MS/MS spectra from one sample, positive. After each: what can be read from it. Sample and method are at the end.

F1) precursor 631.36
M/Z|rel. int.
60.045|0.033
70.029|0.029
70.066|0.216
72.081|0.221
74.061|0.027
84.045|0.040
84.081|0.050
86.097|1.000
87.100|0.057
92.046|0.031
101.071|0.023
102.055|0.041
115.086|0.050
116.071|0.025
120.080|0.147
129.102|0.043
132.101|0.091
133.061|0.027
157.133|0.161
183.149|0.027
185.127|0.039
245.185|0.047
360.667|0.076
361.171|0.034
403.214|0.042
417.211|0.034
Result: By mass alone: 120.080 C8H10N+, 86.097 C5H12N+, 72.081 C4H10N+, 70.066 C4H8N+. No confident formula. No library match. Retention time: 602 s.

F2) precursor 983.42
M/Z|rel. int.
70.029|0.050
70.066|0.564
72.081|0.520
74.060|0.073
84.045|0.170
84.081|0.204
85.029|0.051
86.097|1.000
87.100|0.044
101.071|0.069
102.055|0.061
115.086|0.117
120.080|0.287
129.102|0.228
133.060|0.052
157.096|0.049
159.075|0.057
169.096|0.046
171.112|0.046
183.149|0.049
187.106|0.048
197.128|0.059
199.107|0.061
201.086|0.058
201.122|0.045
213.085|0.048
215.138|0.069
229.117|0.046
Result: By mass alone: 120.080 C8H10N+, 102.055 C4H8NO2+, 101.071 C4H9N2O+, 86.097 C5H12N+, 85.029 C4H5O2+, 84.081 C5H10N+, 84.045 C4H6NO+, 74.060 C3H8NO+, 72.081 C4H10N+, 70.066 C4H8N+. No confident formula. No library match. Retention time: 602 s.

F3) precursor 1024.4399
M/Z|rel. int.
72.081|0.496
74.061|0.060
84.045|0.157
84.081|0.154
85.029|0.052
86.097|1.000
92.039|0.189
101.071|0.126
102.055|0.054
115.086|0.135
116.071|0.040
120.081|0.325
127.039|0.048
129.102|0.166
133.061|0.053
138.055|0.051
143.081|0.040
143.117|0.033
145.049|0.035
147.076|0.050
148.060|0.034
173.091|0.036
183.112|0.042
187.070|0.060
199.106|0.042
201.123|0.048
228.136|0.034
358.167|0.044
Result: By mass alone: 120.081 C8H10N+, 115.086 C5H11N2O+, 102.055 C4H8NO2+, 101.071 C4H9N2O+, 86.097 C5H12N+, 85.029 C4H5O2+, 84.081 C5H10N+, 84.045 C4H6NO+, 74.061 C3H8NO+, 72.081 C4H10N+. No confident formula. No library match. Retention time: 604 s.

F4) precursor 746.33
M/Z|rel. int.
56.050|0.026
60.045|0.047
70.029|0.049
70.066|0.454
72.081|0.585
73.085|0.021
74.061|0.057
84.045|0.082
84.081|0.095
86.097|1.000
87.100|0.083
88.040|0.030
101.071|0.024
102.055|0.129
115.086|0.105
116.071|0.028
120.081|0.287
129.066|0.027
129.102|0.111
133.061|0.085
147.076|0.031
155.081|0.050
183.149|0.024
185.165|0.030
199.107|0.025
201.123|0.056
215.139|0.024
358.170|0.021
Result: By mass alone: 120.081 C8H10N+, 115.086 C5H11N2O+, 102.055 C4H8NO2+, 86.097 C5H12N+, 84.081 C5H10N+, 84.045 C4H6NO+, 74.061 C3H8NO+, 72.081 C4H10N+, 70.066 C4H8N+. No confident formula. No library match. Retention time: 605 s.

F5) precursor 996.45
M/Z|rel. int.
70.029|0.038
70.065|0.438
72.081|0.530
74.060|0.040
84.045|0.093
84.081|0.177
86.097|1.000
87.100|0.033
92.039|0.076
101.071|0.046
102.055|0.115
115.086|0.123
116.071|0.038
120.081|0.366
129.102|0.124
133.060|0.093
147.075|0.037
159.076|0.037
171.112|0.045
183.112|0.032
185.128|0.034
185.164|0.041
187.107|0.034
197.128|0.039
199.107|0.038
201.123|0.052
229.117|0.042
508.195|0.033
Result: By mass alone: 120.081 C8H10N+, 115.086 C5H11N2O+, 102.055 C4H8NO2+, 86.097 C5H12N+, 84.081 C5H10N+, 84.045 C4H6NO+, 72.081 C4H10N+, 70.065 C4H8N+. No confident formula. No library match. Retention time: 605 s.

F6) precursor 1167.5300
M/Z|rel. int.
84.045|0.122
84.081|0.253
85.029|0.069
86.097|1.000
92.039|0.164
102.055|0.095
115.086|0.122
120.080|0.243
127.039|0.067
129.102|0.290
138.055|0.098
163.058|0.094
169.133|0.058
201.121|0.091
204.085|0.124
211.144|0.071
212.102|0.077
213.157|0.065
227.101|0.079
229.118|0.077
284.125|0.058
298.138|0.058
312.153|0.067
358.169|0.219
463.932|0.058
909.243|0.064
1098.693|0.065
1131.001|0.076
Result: By mass alone: 120.080 C8H10N+, 115.086 C5H11N2O+, 102.055 C4H8NO2+, 86.097 C5H12N+, 85.029 C4H5O2+, 84.081 C5H10N+, 84.045 C4H6NO+. No confident formula. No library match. Retention time: 606 s.

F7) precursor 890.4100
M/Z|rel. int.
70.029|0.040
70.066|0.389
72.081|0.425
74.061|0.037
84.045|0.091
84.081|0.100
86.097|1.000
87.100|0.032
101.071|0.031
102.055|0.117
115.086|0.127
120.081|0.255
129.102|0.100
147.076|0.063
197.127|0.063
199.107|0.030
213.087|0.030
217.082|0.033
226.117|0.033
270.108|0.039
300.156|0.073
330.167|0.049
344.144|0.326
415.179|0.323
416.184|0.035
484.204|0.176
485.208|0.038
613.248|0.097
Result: By mass alone: 147.076 C5H11N2O3+, 120.081 C8H10N+, 115.086 C5H11N2O+, 102.055 C4H8NO2+, 86.097 C5H12N+, 84.081 C5H10N+, 84.045 C4H6NO+, 72.081 C4H10N+, 70.066 C4H8N+. No confident formula. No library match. Retention time: 608 s.

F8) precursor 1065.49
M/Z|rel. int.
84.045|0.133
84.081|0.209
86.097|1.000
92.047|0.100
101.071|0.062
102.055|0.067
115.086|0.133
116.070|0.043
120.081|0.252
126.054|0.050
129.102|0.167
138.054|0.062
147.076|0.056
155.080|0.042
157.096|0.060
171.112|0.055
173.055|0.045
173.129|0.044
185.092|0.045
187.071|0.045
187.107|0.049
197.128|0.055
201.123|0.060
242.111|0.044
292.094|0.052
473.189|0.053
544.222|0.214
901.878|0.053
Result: By mass alone: 120.081 C8H10N+, 115.086 C5H11N2O+, 102.055 C4H8NO2+, 101.071 C4H9N2O+, 86.097 C5H12N+, 84.081 C5H10N+, 84.045 C4H6NO+. No confident formula. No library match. Retention time: 608 s.

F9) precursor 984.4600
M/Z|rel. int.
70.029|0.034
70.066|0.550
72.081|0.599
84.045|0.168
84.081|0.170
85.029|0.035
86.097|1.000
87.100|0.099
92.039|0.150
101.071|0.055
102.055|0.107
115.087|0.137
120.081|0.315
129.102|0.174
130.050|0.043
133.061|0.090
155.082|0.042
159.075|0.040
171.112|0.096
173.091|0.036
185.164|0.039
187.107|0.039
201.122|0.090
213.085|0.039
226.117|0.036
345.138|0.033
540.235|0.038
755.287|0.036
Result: By mass alone: 120.081 C8H10N+, 115.087 C5H11N2O+, 102.055 C4H8NO2+, 101.071 C4H9N2O+, 86.097 C5H12N+, 84.081 C5H10N+, 84.045 C4H6NO+, 72.081 C4H10N+, 70.066 C4H8N+. No confident formula. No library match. Retention time: 610 s.

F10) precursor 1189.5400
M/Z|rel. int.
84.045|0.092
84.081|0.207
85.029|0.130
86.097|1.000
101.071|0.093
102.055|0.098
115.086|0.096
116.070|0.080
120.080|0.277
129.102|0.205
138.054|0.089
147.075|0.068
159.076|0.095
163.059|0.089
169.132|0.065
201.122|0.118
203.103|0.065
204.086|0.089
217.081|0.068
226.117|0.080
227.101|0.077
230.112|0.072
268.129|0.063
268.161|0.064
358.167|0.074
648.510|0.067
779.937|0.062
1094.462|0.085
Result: By mass alone: 159.076 C6H11N2O3+, 120.080 C8H10N+, 102.055 C4H8NO2+, 101.071 C4H9N2O+, 86.097 C5H12N+, 85.029 C4H5O2+, 84.081 C5H10N+, 84.045 C4H6NO+. No confident formula. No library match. Retention time: 612 s.

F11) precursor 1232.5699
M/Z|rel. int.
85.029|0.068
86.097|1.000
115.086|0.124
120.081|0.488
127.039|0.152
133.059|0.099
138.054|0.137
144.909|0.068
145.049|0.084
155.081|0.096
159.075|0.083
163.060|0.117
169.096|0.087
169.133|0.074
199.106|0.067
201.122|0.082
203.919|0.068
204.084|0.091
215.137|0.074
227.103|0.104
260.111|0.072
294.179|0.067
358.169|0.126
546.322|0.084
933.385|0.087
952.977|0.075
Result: By mass alone: 120.081 C8H10N+, 115.086 C5H11N2O+, 86.097 C5H12N+, 85.029 C4H5O2+. No confident formula. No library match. Retention time: 613 s.

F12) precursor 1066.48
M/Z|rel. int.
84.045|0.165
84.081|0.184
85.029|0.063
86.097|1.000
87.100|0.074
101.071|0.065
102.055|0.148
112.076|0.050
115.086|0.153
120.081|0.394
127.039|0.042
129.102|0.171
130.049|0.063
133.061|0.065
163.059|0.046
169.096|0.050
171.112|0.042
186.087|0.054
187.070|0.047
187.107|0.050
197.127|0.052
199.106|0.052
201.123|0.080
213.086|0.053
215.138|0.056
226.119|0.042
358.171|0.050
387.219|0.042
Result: By mass alone: 120.081 C8H10N+, 115.086 C5H11N2O+, 102.055 C4H8NO2+, 101.071 C4H9N2O+, 86.097 C5H12N+, 85.029 C4H5O2+, 84.081 C5H10N+, 84.045 C4H6NO+. No confident formula. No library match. Retention time: 614 s.

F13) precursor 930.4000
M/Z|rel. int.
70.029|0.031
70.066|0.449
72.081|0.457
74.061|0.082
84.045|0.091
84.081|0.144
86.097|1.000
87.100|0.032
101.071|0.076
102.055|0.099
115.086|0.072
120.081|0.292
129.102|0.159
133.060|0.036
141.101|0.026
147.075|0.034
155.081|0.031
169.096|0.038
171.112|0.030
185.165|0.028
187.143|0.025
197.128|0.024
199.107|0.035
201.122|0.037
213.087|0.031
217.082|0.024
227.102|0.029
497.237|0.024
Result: By mass alone: 120.081 C8H10N+, 115.086 C5H11N2O+, 102.055 C4H8NO2+, 101.071 C4H9N2O+, 86.097 C5H12N+, 84.081 C5H10N+, 84.045 C4H6NO+, 74.061 C3H8NO+, 72.081 C4H10N+, 70.066 C4H8N+. No confident formula. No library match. Retention time: 614 s.

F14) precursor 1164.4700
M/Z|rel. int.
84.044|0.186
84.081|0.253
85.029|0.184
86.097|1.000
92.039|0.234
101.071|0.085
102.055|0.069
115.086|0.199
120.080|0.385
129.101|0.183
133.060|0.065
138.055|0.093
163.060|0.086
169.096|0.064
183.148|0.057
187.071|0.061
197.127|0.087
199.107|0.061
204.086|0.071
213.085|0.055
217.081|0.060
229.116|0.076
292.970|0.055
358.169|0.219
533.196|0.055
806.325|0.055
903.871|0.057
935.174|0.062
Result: By mass alone: 115.086 C5H11N2O+, 102.055 C4H8NO2+, 101.071 C4H9N2O+, 86.097 C5H12N+, 85.029 C4H5O2+, 84.081 C5H10N+, 84.044 C4H6NO+. No confident formula. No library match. Retention time: 615 s.

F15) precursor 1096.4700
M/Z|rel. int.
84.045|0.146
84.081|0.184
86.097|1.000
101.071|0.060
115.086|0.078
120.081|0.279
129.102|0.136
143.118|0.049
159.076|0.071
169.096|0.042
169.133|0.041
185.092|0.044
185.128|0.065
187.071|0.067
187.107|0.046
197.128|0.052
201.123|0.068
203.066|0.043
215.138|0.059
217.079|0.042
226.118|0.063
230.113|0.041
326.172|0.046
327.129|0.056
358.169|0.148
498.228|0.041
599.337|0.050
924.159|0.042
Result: By mass alone: 120.081 C8H10N+, 115.086 C5H11N2O+, 101.071 C4H9N2O+, 86.097 C5H12N+, 84.081 C5H10N+, 84.045 C4H6NO+. No confident formula. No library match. Retention time: 615 s.

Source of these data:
Sample origin: Nostoc punctiforme
MS platform: Q Exactive
Preparation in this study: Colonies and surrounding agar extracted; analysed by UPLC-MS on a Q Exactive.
This injection: strain: ATCC 29133 (PCC 73102); genotype: wild type; extract: agar surrounding colonies
Dataset: Nostoc punctiforme ATCC 29133
